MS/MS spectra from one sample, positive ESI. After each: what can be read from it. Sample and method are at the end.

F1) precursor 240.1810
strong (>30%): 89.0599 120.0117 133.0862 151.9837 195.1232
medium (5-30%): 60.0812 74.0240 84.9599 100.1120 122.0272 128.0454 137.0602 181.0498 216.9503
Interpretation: Best ion formula, uncertain: C10H26NO5+. Observed at 0.6 min.

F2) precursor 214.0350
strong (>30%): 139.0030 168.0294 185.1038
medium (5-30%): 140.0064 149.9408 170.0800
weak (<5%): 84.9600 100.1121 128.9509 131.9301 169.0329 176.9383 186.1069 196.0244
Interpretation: Tentatively 5-((carboxymethyl)-carbamoyl)furan-2-carboxylic acid, O=C(O)CNC(=O)c1ccc(C(=O)O)o1 (C8H7NO6, [M+H]+). Likely class: Carboxylic acids and derivatives. Confidence 0.66. Observed at 0.6 min.
Fragment ions: 168.0294 C7H6NO4+
Candidates for C8H7NO6 [M+H]+, with the chance of each: 5-((carboxymethyl)-carbamoyl)furan-2-carboxylic acid, O=C(O)CNC(=O)c1ccc(C(=O)O)o1 (66%); none of these (34%)

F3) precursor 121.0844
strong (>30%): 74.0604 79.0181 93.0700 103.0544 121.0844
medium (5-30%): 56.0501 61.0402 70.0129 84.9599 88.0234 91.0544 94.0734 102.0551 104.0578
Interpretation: Best ion formula, uncertain: C8H10N+. The selected precursor is its M+1 isotope peak. Confidence 0.90. Observed at 0.6 min.

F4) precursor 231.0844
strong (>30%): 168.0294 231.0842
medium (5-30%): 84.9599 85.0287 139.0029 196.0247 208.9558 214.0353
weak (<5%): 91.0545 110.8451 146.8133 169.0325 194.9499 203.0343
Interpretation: Best ion formula, uncertain: C8H16NaO6+. This scan alone may not settle the call. Observed at 0.6 min.

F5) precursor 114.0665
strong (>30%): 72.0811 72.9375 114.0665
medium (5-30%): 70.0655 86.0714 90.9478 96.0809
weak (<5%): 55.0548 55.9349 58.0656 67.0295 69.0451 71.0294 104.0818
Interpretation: Best ion formula, uncertain: C4H8N3O+. Observed at 0.6 min.

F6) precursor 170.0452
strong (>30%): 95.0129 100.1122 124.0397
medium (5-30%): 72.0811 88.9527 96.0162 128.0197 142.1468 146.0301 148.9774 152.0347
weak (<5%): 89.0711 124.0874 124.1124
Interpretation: Tentatively N-(2-furoyl)glycine, O=C(O)CNC(=O)c1ccco1 (C7H7NO4, [M+H]+). Confidence 0.65. Observed at 0.6 min.
Fragment ions: 152.0347 C7H6NO3+; 124.0397 C6H6NO2+; 95.0129 C5H3O2+
Candidates for C7H7NO4 [M+H]+, with the chance of each: N-(2-furoyl)glycine, O=C(O)CNC(=O)c1ccco1 (65%); none of these (35%)

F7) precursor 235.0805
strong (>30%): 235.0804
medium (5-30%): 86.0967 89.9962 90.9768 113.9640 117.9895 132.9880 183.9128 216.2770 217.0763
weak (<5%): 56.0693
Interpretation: Composition C8H12N4NaO3+; not identified further. This ion alone may not settle the call. Observed at 0.6 min.

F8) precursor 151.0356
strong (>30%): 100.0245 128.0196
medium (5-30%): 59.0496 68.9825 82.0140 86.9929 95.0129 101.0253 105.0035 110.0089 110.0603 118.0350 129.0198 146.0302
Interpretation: Probably not a sample metabolite as such: magnesium adduct ion, MgC5H7N2O2+. Confidence 0.79. Observed at 0.6 min.

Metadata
Species: Homo sapiens
MS platform: Q Exactive
Run details: material: serum
Data set: U19 T1000 Serum Untargeted Metabolomics
